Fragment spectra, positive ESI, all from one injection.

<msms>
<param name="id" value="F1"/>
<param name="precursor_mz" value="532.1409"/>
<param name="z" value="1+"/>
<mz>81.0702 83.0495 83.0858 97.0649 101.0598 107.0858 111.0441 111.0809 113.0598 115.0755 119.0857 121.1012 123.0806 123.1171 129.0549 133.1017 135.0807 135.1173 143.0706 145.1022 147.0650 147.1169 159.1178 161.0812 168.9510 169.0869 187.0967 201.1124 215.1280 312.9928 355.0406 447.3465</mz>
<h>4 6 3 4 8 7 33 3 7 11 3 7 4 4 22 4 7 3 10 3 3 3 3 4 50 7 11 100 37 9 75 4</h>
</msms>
Small ions: 169.0869 C9H13O3+, 143.0706 C7H11O3+, 135.0807 C9H11O+, 129.0549 C6H9O3+, 121.1012 C9H13+, 115.0755 C6H11O2+, 113.0598 C6H9O2+, 111.0441 C6H7O2+, 107.0858 C8H11+, 101.0598 C5H9O2+, 83.0495 C5H7O+. No formula scored well. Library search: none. tR 10.2 min.

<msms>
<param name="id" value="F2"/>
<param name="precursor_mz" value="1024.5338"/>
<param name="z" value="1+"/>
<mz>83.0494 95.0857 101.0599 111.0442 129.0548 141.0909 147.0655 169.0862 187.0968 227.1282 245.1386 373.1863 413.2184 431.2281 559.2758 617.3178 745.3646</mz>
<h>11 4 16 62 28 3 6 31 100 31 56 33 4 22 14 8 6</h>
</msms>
Tentative composition C48H82NO22+. Confidence 0.74. tR 10.1 min.
Fragment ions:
- 83.0494: C5H7O+
- 101.0599: C5H9O2+
- 111.0442: C6H7O2+
- 129.0548: C6H9O3+
- 147.0655: C6H11O4+
- 169.0862: C9H13O3+
- 187.0968: C9H15O4+
- 227.1282: C12H19O4+
- 245.1386: C12H21O5+
- 373.1863: C18H29O8+
- 413.2184: C21H33O8+
- 431.2281: C21H35O9+
- 617.3178: C30H49O13+
- 745.3646: C36H57O16+

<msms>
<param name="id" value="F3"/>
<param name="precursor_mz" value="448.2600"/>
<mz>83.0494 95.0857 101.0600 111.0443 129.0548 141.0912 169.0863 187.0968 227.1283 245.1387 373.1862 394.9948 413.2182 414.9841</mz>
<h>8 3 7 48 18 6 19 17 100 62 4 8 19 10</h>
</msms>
Small ions: 141.0912 C8H13O2+, 129.0548 C6H9O3+, 111.0443 C6H7O2+, 101.0600 C5H9O2+, 83.0494 C5H7O+. No formula scored well. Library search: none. tR 9.2 min.

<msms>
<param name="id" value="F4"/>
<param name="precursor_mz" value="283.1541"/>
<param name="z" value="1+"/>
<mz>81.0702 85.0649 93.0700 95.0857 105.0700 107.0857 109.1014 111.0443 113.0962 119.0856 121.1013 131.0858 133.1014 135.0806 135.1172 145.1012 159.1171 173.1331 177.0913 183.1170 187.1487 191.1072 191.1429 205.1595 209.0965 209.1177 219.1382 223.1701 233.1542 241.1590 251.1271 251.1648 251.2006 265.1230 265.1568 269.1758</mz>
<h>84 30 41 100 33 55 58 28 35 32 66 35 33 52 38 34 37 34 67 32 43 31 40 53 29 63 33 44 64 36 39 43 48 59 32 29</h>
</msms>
Tentative composition C15H23O5+. Confidence 0.68. tR 9.9 min.
Fragment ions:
- 81.0702: C6H9+
- 85.0649: C5H9O+ (loss of C10H14O4)
- 93.0700: C7H9+ (loss of C8H14O5)
- 95.0857: C7H11+ (loss of C8H12O5)
- 105.0700: C8H9+ (loss of C7H14O5)
- 107.0857: C8H11+ (loss of C7H12O5)
- 109.1014: C8H13+ (loss of C7H10O5)
- 111.0443: C6H7O2+ (loss of C9H16O3)
- 113.0962: C7H13O+ (loss of C8H10O4)
- 119.0856: C9H11+ (loss of C6H12O5)
- 121.1013: C9H13+ (loss of C6H10O5)
- 131.0858: C10H11+ (loss of C5H12O5)
- 133.1014: C10H13+ (loss of C5H10O5)
- 135.0806: C9H11O+ (loss of C6H12O4)
- 135.1172: C10H15+ (loss of C5H8O5)
- 145.1012: C11H13+ (loss of C4H10O5)
- 159.1171: C12H15+ (loss of C3H8O5)
- 173.1331: C13H17+ (loss of C2H6O5)
- 177.0913: C11H13O2+ (loss of C4H10O3)
- 183.1170: C14H15+ (loss of CH8O5)
- 187.1487: C14H19+ (loss of CH4O5)
- 191.1072: C12H15O2+ (loss of C3H8O3)
- 191.1429: C13H19O+ (loss of C2H4O4)
- 205.1595: C14H21O+ (loss of CH2O4)
- 209.1177: C12H17O3+ (loss of C3H6O2)
- 219.1382: C14H19O2+ (loss of CH2O2 + H2O)

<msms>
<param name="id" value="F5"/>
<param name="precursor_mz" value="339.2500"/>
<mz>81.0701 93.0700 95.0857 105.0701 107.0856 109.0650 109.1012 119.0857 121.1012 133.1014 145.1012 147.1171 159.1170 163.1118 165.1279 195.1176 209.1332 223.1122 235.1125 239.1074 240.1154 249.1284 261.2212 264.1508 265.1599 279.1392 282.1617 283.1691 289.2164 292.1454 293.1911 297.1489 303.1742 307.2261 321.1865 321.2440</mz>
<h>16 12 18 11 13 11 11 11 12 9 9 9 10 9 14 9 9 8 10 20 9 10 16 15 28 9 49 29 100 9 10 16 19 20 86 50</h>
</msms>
Small ions: 133.1014 C10H13+, 121.1012 C9H13+, 119.0857 C9H11+, 109.1012 C8H13+, 109.0650 C7H9O+, 107.0856 C8H11+, 105.0701 C8H9+, 95.0857 C7H11+, 93.0700 C7H9+, 81.0701 C6H9+. No formula scored well. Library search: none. tR 10.2 min.

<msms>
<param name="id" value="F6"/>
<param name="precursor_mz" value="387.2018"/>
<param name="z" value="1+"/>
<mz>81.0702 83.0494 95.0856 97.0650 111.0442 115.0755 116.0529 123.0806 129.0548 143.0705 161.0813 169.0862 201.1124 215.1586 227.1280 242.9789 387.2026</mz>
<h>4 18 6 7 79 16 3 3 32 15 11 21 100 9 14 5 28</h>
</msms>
Tentative composition C19H31O8+. Confidence 0.85. tR 10.0 min.
Fragment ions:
- 83.0494: C5H7O+
- 95.0856: C7H11+
- 97.0650: C6H9O+
- 111.0442: C6H7O2+
- 115.0755: C6H11O2+
- 129.0548: C6H9O3+
- 143.0705: C7H11O3+
- 161.0813: C7H13O4+
- 169.0862: C9H13O3+
- 201.1124: C10H17O4+ (loss of C9H14O4)
- 227.1280: C12H19O4+ (loss of C7H12O4)
- 387.2026: C19H31O8+ precursor

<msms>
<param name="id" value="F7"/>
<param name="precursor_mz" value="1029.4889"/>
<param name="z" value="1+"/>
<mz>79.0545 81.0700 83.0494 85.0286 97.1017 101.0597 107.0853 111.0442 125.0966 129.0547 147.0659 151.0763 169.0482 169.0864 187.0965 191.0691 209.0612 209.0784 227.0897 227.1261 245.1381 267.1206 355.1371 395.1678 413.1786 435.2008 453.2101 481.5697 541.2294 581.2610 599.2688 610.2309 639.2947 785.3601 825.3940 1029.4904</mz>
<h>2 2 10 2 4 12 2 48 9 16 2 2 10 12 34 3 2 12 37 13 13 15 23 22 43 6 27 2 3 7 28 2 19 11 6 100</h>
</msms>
Tentative composition C48H78NaO22+. Confidence 0.54. tR 10.1 min.
Fragment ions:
- 79.0545: C6H7+
- 81.0700: C6H9+
- 83.0494: C5H7O+
- 97.1017: C7H13+
- 101.0597: C5H9O2+
- 111.0442: C6H7O2+
- 125.0966: C8H13O+
- 129.0547: C6H9O3+
- 147.0659: C6H11O4+
- 151.0763: C9H11O2+
- 169.0482: C6H10NaO4+
- 169.0864: C9H13O3+
- 187.0965: C9H15O4+
- 191.0691: C9H12NaO3+
- 209.0784: C9H14NaO4+
- 227.0897: C9H16NaO5+
- 227.1261: C10H20NaO4+
- 245.1381: C12H21O5+
- 267.1206: C12H20NaO5+
- 355.1371: C15H24NaO8+
- 395.1678: C18H28NaO8+
- 413.1786: C18H30NaO9+
- 453.2101: C21H34NaO9+
- 581.2610: C29H41O12+
- 1029.4904: C48H78NaO22+ precursor

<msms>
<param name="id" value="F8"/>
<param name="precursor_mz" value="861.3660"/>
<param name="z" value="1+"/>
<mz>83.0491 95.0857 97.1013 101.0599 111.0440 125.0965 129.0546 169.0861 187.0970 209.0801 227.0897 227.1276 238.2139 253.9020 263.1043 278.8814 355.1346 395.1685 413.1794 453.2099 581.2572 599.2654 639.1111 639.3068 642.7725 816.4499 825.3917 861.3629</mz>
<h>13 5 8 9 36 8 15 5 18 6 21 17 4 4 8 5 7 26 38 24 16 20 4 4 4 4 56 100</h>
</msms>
Precursor loses HCl to 825.3917. Small ions: 129.0546 C6H9O3+, 125.0965 C8H13O+, 111.0440 C6H7O2+, 101.0599 C5H9O2+, 97.1013 C7H13+, 95.0857 C7H11+, 83.0491 C5H7O+. No formula scored well. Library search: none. tR 10.3 min.

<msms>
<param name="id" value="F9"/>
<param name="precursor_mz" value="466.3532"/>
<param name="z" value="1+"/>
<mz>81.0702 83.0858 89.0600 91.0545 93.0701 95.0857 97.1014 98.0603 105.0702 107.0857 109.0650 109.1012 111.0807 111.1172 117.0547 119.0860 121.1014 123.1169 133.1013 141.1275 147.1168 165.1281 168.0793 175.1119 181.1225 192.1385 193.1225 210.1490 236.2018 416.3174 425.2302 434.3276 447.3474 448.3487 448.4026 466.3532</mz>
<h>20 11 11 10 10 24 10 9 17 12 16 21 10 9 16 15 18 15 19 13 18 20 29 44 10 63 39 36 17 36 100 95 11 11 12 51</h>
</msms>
Ion formula C27H48NO5+; adduct and structure open. Confidence 0.98. tR 10.5 min.
Fragment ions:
- 81.0702: C6H9+
- 83.0858: C6H11+
- 91.0545: C7H7+
- 93.0701: C7H9+
- 95.0857: C7H11+
- 97.1014: C7H13+
- 98.0603: C5H8NO+
- 105.0702: C8H9+
- 107.0857: C8H11+
- 109.0650: C7H9O+
- 109.1012: C8H13+
- 111.0807: C7H11O+
- 111.1172: C8H15+
- 117.0547: C5H9O3+
- 119.0860: C9H11+
- 121.1014: C9H13+
- 123.1169: C9H15+
- 133.1013: C10H13+
- 141.1275: C9H17O+
- 147.1168: C11H15+
- 165.1281: C11H17O+
- 168.0793: C9H12O3+•
- 175.1119: C12H15O+
- 181.1225: C11H17O2+
- 192.1385: C12H18NO+
- 193.1225: C12H17O2+
- 210.1490: C12H20NO2+
- 236.2018: C15H26NO+
- 416.3174: C26H42NO3+ (loss of CH6O2)
- 434.3276: C26H44NO4+ (loss of CH4O)
- 466.3532: C27H48NO5+ precursor

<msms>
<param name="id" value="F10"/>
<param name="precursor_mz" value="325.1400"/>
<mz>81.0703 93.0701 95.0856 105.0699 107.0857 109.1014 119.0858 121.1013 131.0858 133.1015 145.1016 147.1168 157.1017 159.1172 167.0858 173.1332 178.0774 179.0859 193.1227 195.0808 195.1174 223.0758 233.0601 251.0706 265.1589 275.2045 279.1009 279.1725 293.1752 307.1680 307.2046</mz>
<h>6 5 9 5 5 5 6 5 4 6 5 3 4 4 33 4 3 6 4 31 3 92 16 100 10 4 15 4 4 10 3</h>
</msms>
Small ions: 133.1015 C10H13+, 119.0858 C9H11+, 109.1014 C8H13+, 107.0857 C8H11+, 105.0699 C8H9+, 95.0856 C7H11+, 81.0703 C6H9+. No formula scored well. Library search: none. tR 10.2 min.

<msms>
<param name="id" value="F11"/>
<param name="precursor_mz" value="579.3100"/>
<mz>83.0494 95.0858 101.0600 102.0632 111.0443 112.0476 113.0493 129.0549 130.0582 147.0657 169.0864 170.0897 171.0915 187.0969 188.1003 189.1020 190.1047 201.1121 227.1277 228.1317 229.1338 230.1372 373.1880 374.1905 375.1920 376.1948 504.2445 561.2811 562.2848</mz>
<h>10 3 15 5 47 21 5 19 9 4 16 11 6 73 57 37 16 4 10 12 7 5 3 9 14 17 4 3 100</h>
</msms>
Precursor loses NH3 to 562.2848. Small ions: 171.0915 C11H11N2+, 129.0549 C6H9O3+, 111.0443 C6H7O2+, 101.0600 C5H9O2+, 83.0494 C5H7O+. No formula scored well. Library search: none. tR 10.0 min.

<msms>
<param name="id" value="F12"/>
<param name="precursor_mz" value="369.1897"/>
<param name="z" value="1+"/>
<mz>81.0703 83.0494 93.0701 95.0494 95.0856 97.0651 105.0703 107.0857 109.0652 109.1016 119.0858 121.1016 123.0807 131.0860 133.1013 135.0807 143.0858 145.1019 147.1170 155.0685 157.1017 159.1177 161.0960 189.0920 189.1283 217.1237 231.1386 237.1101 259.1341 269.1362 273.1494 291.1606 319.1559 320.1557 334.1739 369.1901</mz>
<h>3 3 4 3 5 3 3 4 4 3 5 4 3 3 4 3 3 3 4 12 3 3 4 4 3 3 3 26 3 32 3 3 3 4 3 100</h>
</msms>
Tentative composition C19H29O7+. This ion alone may not settle the call. tR 8.4 min.

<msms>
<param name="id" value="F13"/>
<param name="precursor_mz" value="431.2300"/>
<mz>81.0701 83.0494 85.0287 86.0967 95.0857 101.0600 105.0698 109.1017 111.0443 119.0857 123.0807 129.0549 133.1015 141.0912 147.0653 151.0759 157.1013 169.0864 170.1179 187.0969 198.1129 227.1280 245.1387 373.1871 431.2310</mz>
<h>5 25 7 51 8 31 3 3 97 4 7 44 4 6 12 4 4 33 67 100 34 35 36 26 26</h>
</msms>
Small ions: 170.1179 C9H16NO2+, 141.0912 C8H13O2+, 129.0549 C6H9O3+, 123.0807 C8H11O+, 111.0443 C6H7O2+, 101.0600 C5H9O2+, 95.0857 C7H11+, 86.0967 C5H12N+, 85.0287 C4H5O2+, 83.0494 C5H7O+. Commonly read as 86.0967 (leucine or isoleucine immonium), though other structures fit. Formula candidates: C22H31N4O5+ (100% of fragment height). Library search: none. tR 9.0 min.

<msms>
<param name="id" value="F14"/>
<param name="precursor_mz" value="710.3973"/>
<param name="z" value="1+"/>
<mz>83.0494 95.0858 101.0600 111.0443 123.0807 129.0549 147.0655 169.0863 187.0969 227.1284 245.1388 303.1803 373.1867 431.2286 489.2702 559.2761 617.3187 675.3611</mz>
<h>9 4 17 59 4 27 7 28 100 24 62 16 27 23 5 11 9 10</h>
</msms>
Formula candidates: C33H60NO15+ (94% of fragment height). The first would be C33H56O15 as [M+NH4]+. If C33H60NO15+: peaks explained: 675.3611 C33H55O14+, 617.3187 C30H49O13+, 489.2702 C24H41O10+, 431.2286 C21H35O9+, 373.1867 C18H29O8+, 303.1803 C15H27O6+, 245.1388 C12H21O5+, 227.1284 C12H19O4+, 187.0969 C9H15O4+, 169.0863 C9H13O3+, 147.0655 C6H11O4+, 129.0549 C6H9O3+, 111.0443 C6H7O2+, 101.0600 C5H9O2+, 83.0494 C5H7O+. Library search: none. tR 9.5 min.

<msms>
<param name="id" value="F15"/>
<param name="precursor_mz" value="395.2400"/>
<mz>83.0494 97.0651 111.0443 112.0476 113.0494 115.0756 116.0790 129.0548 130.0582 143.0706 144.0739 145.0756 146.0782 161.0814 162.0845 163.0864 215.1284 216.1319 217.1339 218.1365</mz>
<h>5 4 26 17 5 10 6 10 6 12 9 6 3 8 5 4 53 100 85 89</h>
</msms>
Small ions: 161.0814 C7H13O4+, 143.0706 C7H11O3+, 129.0548 C6H9O3+, 115.0756 C6H11O2+, 111.0443 C6H7O2+. No formula scored well. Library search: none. tR 9.6 min.

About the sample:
Source given for the study: environmental samples
Acquired on: Q Exactive
Preparation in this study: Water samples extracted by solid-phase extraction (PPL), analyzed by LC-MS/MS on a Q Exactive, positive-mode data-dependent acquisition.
Setting: coral reef, Moorea
Extract: solid-phase extraction (PPL)
Material: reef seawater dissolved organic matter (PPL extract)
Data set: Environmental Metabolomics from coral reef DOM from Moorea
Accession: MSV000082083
